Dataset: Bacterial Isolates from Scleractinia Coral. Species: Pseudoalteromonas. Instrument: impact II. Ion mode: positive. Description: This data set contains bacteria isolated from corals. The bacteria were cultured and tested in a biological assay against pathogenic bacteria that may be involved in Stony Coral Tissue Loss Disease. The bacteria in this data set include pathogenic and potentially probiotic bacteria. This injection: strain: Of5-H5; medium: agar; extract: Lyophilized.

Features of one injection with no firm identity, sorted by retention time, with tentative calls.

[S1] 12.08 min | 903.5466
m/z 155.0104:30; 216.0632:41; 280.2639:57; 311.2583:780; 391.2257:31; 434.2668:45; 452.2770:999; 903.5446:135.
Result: Ion formula probably C42H85N2O14P2+. Confidence 0.82.
Peak assignments: 216.0632 C5H15NO6P+; 280.2639 C18H34NO+; 311.2583 C19H35O3+; 903.5446 precursor

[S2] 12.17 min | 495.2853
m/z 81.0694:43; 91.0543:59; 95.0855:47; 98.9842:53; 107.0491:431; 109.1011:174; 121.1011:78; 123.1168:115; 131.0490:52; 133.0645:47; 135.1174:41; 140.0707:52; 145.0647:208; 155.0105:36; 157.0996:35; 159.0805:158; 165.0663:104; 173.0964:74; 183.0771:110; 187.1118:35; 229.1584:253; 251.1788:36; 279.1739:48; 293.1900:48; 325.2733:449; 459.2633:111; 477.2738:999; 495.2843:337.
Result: Likely formula C29H38N2O5 ([M+H]+, ion C29H39N2O5+). Confidence 0.89.
Peak assignments: 81.0694 C6H9+; 91.0543 C7H7+; 95.0855 C7H11+; 107.0491 C7H7O+; 109.1011 C8H13+; 121.1011 C9H13+; 123.1168 C9H15+; 131.0490 C9H7O+; 133.0645 C9H9O+; 135.1174 C10H15+; 140.0707 C7H10NO2+; 145.0647 C10H9O+; 159.0805 C11H11O+; 165.0663 C8H9N2O2+; 173.0964 C12H13O+; 183.0771 C8H11N2O3+; 229.1584 C16H21O+; 279.1739 C20H23O+; 293.1900 C21H25O+; 459.2633 C29H35N2O3+ (2 H2O lost); 477.2738 C29H37N2O4+ (H2O lost); 495.2843 precursor
Ranked candidates for C29H38N2O5 [M+H]+: Ikarugamycin epoxide, CCC1C(C)CC2C3CC4C=CC(O)=C5C(=O)NC(CCCNC(=O)C=CCC4C3C3OC3C12)C5=O: 0.14; Xanthobaccin C, CCC1CC2CC3C4CC=CC(=O)NCCCC5NC(=O)C(=C5O)C(=O)C=CC4CC(=O)C3C2C1C: 0.05; something else: 0.81

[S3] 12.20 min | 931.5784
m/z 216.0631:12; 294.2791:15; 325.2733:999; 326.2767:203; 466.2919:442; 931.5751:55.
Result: Ion formula probably C44H89N2O14P2+. Class: Glycerophospholipids. Confidence 0.81.
Peak assignments: 325.2733 C20H37O3+; 466.2919 C22H45NO7P+; 931.5751 precursor

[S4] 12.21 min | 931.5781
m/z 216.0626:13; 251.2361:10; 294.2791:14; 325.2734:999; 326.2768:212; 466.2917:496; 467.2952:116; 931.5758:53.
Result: Ion formula probably C44H89N2O14P2+. Class: Glycerophospholipids. Confidence 0.81.
Peak assignments: 325.2734 C20H37O3+; 466.2917 C22H45NO7P+; 931.5758 precursor

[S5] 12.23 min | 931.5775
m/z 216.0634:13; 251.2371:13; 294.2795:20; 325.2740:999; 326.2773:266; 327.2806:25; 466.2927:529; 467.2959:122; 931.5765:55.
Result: Ion formula probably C44H89N2O14P2+. Class: Glycerophospholipids. Confidence 0.81.
Peak assignments: 325.2740 C20H37O3+; 931.5765 precursor

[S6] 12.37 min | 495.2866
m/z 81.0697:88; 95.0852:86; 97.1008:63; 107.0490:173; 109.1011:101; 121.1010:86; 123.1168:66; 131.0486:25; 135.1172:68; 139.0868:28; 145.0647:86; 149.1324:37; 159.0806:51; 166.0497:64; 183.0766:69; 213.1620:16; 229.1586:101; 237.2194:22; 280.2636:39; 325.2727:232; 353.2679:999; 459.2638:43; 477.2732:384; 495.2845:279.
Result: Ion formula probably C29H39N2O5+. A better scan would help confirm this.

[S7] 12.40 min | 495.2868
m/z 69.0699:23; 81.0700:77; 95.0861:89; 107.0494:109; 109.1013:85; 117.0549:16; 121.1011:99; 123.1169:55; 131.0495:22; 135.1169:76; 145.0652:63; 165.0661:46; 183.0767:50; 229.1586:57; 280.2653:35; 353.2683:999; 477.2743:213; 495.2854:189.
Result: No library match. Ranked ion formulas (unconfirmed): C29H39N2O5+ 0.44. Neutral losses: H2O to 477.2743. Low-mass fragments fit 135.1169 C10H15+, 123.1169 C9H15+, 121.1011 C9H13+, 109.1013 C8H13+, 95.0861 C7H11+, 81.0700 C6H9+.

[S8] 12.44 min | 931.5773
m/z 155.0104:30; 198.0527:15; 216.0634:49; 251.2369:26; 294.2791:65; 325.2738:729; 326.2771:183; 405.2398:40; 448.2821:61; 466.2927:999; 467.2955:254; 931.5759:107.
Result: Ion formula probably C44H89N2O14P2+. Class: Glycerophospholipids. Confidence 0.81.
Peak assignments: 216.0634 C5H15NO6P+; 294.2791 C19H36NO+; 325.2738 C20H37O3+; 931.5759 precursor

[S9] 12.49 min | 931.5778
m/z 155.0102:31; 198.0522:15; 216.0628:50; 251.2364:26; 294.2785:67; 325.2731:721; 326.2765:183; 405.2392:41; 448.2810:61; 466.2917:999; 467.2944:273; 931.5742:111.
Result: Ion formula probably C44H89N2O14P2+. Confidence 0.81.
Peak assignments: 216.0628 C5H15NO6P+; 294.2785 C19H36NO+; 325.2731 C20H37O3+; 448.2810 C22H43NO6P+; 466.2917 C22H45NO7P+; 931.5742 precursor

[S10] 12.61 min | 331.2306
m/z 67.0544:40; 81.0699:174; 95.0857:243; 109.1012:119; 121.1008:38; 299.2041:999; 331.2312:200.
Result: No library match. Ranked ion formulas (unconfirmed): C18H35O3S+ 0.51. Under C18H35O3S+: assigned ions: 299.2041 C17H31O2S+, 109.1012 C8H13+, 95.0857 C7H11+, 81.0699 C6H9+. Neutral losses: CH4O to 299.2041.

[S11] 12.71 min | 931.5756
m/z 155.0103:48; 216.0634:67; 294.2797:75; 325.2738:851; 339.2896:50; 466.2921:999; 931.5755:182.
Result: Ion formula probably C44H89N2O14P2+. Confidence 0.81.
Peak assignments: 155.0103 C3H8O5P+; 216.0634 C5H15NO6P+; 294.2797 C19H36NO+; 325.2738 C20H37O3+; 339.2896 C21H39O3+; 466.2921 C22H45NO7P+; 931.5755 precursor

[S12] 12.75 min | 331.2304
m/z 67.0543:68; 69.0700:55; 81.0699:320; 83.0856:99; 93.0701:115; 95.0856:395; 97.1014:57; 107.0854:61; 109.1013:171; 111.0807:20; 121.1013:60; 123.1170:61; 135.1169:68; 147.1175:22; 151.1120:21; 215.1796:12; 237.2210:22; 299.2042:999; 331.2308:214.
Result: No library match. Ranked ion formulas (unconfirmed): C18H35O3S+ 0.55. Under C18H35O3S+: fragment formulas: 299.2042 C17H31O2S+, 135.1169 C10H15+, 123.1170 C9H15+, 121.1013 C9H13+, 109.1013 C8H13+, 107.0854 C8H11+, 97.1014 C7H13+, 95.0856 C7H11+, 93.0701 C7H9+, 83.0856 C6H11+, 81.0699 C6H9+, 69.0700 C5H9+, 67.0543 C5H7+. Neutral losses: CH4O to 299.2042.

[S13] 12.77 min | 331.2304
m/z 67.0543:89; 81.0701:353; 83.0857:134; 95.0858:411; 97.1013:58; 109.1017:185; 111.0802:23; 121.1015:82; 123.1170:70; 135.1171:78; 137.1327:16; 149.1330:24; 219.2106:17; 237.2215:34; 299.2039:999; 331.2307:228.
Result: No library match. Ranked ion formulas (unconfirmed): C18H35O3S+ 0.59. Under C18H35O3S+: assigned ions: 299.2039 C17H31O2S+, 135.1171 C10H15+, 123.1170 C9H15+, 121.1015 C9H13+, 109.1017 C8H13+, 97.1013 C7H13+, 95.0858 C7H11+, 83.0857 C6H11+, 81.0701 C6H9+, 67.0543 C5H7+. Neutral losses: CH4O to 299.2039.

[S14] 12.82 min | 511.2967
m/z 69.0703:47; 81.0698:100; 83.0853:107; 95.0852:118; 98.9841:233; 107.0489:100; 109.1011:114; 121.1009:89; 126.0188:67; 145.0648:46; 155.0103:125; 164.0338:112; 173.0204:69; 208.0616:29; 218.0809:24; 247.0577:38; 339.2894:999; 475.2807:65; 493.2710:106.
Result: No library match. No formula scored well. Low-mass fragments fit 126.0188 C5H4NO3+, 121.1009 C9H13+, 109.1011 C8H13+, 95.0852 C7H11+, 83.0853 C6H11+, 81.0698 C6H9+.

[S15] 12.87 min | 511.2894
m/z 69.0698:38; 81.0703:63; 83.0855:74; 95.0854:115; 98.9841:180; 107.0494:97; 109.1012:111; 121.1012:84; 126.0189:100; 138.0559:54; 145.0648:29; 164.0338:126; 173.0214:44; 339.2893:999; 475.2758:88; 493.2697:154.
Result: Ion formula probably C26H40N4NaO5+. This spectrum alone may not be enough to confirm it.
